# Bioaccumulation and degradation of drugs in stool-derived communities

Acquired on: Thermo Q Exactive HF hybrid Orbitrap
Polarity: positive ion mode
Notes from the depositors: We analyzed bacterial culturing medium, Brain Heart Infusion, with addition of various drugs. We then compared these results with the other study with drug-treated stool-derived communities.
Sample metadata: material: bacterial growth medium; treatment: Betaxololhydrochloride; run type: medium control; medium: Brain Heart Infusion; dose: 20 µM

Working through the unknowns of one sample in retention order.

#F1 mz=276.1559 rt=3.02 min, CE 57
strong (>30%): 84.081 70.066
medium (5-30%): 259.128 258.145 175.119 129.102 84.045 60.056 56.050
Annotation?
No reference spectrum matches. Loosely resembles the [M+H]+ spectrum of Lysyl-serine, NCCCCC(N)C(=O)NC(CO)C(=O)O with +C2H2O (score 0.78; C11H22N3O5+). Formula candidates: C11H22N3O5+ (score 0.94, explains 82%). If right, neutral C11H21N3O5, [M+H]+. Assuming C11H22N3O5+: main product ions: 258.145 C11H20N3O4+, 129.102 C6H13N2O+, 84.081 C5H10N+, 84.045 C4H6NO+, 70.066 C4H8N+, 56.050 C3H6N+. The spectrum may be mixed.

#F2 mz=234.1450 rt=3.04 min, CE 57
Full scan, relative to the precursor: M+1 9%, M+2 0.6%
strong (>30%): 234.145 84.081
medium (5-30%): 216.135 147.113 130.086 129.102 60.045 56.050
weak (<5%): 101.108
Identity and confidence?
[M+H]+ of C9H19N3O4; probably Seryl-lysine, NCCCCC(NC(=O)C(N)CO)C(=O)O or a near isomer. Likely class: Carboxylic acids and derivatives.
Chance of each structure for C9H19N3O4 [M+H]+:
Seryl-lysine, NCCCCC(NC(=O)C(N)CO)C(=O)O, p=0.78
none of these, p=0.22
Peak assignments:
234.145 precursor
216.135 C9H18N3O3+ loss of H2O
147.113 C6H15N2O2+ loss of C3H5NO2
130.086 C6H12NO2+ loss of C3H8N2O2
129.102 C6H13N2O+ loss of C3H7NO3
101.108 C5H13N2+ loss of C4H7NO4
84.081 C5H10N+ loss of C4H10N2O4
60.045 C2H6NO+ loss of C7H14N2O3
56.050 C3H6N+ loss of C6H14N2O4

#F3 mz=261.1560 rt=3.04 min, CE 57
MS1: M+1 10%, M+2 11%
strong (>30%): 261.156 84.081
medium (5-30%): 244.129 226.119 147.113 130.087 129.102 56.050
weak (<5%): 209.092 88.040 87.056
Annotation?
Tentatively Asparaginyl-Lysine, NCCCCC(NC(=O)C(N)CC(N)=O)C(=O)O or a related isomer (C10H20N4O4, [M+H]+). Likely class: Carboxylic acids and derivatives.
Chance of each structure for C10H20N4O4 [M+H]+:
Asparaginyl-Lysine, NCCCCC(NC(=O)C(N)CC(N)=O)C(=O)O, p=0.66
none of these, p=0.34
Peak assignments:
261.156 precursor
244.129 C10H18N3O4+ loss of NH3
226.119 C10H16N3O3+ loss of H2O + NH3
147.113 C6H15N2O2+ loss of C4H6N2O2
130.087 C6H12NO2+ loss of C4H9N3O2
129.102 C6H13N2O+ loss of C4H8N2O3
88.040 C3H6NO2+ loss of C7H15N3O2
87.056 C3H7N2O+ loss of C7H14N2O3
84.081 C5H10N+ loss of C5H11N3O4
56.050 C3H6N+

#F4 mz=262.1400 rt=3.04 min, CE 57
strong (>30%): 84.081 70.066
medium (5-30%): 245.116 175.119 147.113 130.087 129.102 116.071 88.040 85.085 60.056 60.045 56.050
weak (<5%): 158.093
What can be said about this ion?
Tentatively Alpha-Aspartyl-lysine, NCCCCC(NC(=O)C(N)CC(=O)O)C(=O)O or a related isomer (C10H19N3O5, [M+H]+). Likely class: Carboxylic acids and derivatives. The spectrum may be mixed.
Peak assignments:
158.093 C6H12N3O2+ loss of C4H8O3
147.113 C6H15N2O2+ loss of C4H5NO3
130.087 C6H12NO2+ loss of C4H8N2O3
129.102 C6H13N2O+ loss of C4H7NO4
116.071 C5H10NO2+ loss of C5H10N2O3
88.040 C3H6NO2+ loss of C7H14N2O3
84.081 C5H10N+ loss of C5H10N2O5
70.066 C4H8N+ loss of C6H12N2O5
60.045 C2H6NO+
56.050 C3H6N+

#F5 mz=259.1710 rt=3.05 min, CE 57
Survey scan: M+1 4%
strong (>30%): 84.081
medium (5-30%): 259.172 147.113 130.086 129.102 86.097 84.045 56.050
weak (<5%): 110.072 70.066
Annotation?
Reads as multiply charged ion. This ion alone may not settle the call.

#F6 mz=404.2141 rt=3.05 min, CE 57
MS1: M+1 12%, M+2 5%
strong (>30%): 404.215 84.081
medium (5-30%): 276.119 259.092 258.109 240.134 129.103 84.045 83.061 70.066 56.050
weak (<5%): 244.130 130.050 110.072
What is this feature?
Tentatively Lys-Gln-Glu, NCCCCC(N)C(=O)NC(CCC(N)=O)C(=O)NC(CCC(=O)O)C(=O)O or a related isomer (C16H29N5O7, [M+H]+).
Chance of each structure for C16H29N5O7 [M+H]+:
Lys-Gln-Glu, NCCCCC(N)C(=O)NC(CCC(N)=O)C(=O)NC(CCC(=O)O)C(=O)O, p=0.55
none of these, p=0.45
Peak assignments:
404.215 precursor
276.119 C10H18N3O6+ loss of C6H12N2O
258.109 C10H16N3O5+ loss of C6H14N2O2
244.130 C10H18N3O4+ loss of C6H12N2O3
240.134 C11H18N3O3+ loss of C5H12N2O4
130.050 C5H8NO3+
129.103 C6H13N2O+
110.072 C5H8N3+
84.081 C5H10N+
84.045 C4H6NO+
83.061 C4H7N2+
70.066 C4H8N+
56.050 C3H6N+

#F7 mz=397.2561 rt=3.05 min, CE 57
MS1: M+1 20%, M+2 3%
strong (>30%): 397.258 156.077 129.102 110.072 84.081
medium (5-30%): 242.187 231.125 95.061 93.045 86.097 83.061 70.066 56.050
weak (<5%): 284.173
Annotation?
Tentatively CC(C)CC(NC(=O)C(Cc1cnc[nH]1)NC(=O)C(N)CCCCN)C(=O)O or a related isomer (C18H32N6O4, [M+H]+). Likely class: Polypeptides.
Peak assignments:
397.258 precursor
284.173 C12H22N5O3+ loss of C6H11NO
242.187 C12H24N3O2+ loss of C6H9N3O2
156.077 C6H10N3O2+
129.102 C6H13N2O+
110.072 C5H8N3+
95.061 C5H7N2+
93.045 C5H5N2+
86.097 C5H12N+
84.081 C5H10N+
83.061 C4H7N2+
70.066 C4H8N+
56.050 C3H6N+

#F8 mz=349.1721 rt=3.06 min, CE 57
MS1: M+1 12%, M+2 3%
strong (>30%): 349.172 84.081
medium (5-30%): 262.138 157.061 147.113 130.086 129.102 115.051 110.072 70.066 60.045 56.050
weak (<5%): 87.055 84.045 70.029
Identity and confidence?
Tentatively aspartylseryllysine, NCCCCC(NC(=O)C(CO)NC(=O)C(N)CC(=O)O)C(=O)O or a related isomer (C13H24N4O7, [M+H]+). Likely class: Polypeptides.
Chance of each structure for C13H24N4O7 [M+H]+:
Ser-Asp-Lys, NCCCCC(NC(=O)C(CC(=O)O)NC(=O)C(N)CO)C(=O)O, p=0.30
aspartylseryllysine, NCCCCC(NC(=O)C(CO)NC(=O)C(N)CC(=O)O)C(=O)O, p=0.05
none of these, p=0.65
Peak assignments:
349.172 precursor
157.061 C6H9N2O3+ loss of C7H16N2O4
147.113 C6H15N2O2+
130.086 C6H12NO2+
129.102 C6H13N2O+
115.051 C4H7N2O2+
110.072 C5H8N3+
87.055 C3H7N2O+
84.081 C5H10N+
84.045 C4H6NO+
70.066 C4H8N+
70.029 C3H4NO+
60.045 C2H6NO+
56.050 C3H6N+

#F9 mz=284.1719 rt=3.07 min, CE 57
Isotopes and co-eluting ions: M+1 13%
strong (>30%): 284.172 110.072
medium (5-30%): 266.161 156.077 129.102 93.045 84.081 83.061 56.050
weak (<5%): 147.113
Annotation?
Tentatively Histidinyl-Lysine, NCCCCC(NC(=O)C(N)Cc1c[nH]cn1)C(=O)O or a related isomer (C12H21N5O3, [M+H]+). Likely class: Carboxylic acids and derivatives.
Chance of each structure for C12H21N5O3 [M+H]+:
Histidinyl-Lysine, NCCCCC(NC(=O)C(N)Cc1c[nH]cn1)C(=O)O, p=0.33
lysylhistidine, NCCCCC(N)C(=O)NC(Cc1cnc[nH]1)C(=O)O, p=0.14
none of these, p=0.53
Peak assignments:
284.172 precursor
266.161 C12H20N5O2+ loss of H2O
156.077 C6H10N3O2+ loss of C6H12N2O
147.113 C6H15N2O2+ loss of C6H7N3O
129.102 C6H13N2O+ loss of C6H9N3O2
110.072 C5H8N3+ loss of C7H14N2O3
93.045 C5H5N2+ loss of C7H17N3O3
84.081 C5H10N+
83.061 C4H7N2+
56.050 C3H6N+

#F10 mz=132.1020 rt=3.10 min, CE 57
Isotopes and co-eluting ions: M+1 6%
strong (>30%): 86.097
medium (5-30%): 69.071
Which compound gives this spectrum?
Tentatively Isoleucine, CCC(C)C(N)C(=O)O or a related isomer (C6H13NO2, [M+H]+). Likely class: Carboxylic acids and derivatives.
Chance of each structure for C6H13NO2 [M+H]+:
Isoleucine, CCC(C)C(N)C(=O)O, p=0.53
Leucine, CC(C)CC(N)C(=O)O, p=0.09
Norleucine, CCCCC(N)C(=O)O, p=0.03
none of these, p=0.35
Peak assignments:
86.097 C5H12N+ loss of CH2O2
69.071 C5H9+ loss of CH5NO2

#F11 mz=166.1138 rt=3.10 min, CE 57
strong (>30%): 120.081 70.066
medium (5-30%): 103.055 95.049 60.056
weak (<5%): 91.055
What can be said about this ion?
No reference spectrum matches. No formula scored well. The spectrum may be mixed.

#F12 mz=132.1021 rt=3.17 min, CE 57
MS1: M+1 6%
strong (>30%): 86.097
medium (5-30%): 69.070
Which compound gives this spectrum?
Tentatively Isoleucine, CCC(C)C(N)C(=O)O or a related isomer (C6H13NO2, [M+H]+). Likely class: Carboxylic acids and derivatives.
Chance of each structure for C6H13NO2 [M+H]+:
Isoleucine, CCC(C)C(N)C(=O)O, p=0.53
Leucine, CC(C)CC(N)C(=O)O, p=0.09
Norleucine, CCCCC(N)C(=O)O, p=0.03
none of these, p=0.35
Peak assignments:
86.097 C5H12N+ loss of CH2O2
69.070 C5H9+ loss of CH5NO2

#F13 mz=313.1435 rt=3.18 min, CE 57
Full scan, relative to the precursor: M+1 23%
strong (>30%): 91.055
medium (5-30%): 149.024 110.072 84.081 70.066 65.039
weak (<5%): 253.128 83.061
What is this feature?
[M+H]+ of C19H20O4; probably Benzyl butyl phthalate, CCCCOC(=O)c1ccccc1C(=O)OCc1ccccc1 or a near isomer. Likely class: Benzene and substituted derivatives.
Chance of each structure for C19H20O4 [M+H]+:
Benzyl butyl phthalate, CCCCOC(=O)c1ccccc1C(=O)OCc1ccccc1, p=0.82
none of these, p=0.18
Peak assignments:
149.024 C8H5O3+ loss of C11H16O
91.055 C7H7+
65.039 C5H5+

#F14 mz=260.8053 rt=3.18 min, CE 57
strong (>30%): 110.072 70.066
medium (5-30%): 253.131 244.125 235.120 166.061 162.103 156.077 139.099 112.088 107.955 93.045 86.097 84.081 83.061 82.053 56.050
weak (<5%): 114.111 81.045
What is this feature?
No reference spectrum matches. No formula scored well.

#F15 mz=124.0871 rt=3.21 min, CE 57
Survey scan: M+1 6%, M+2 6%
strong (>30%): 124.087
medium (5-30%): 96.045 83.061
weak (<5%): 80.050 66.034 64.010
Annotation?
Tentative composition C6H10N3+.

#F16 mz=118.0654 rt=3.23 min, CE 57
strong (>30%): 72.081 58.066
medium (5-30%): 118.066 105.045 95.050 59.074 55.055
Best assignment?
The ion is C8H8N+. The spectrum may be mixed.
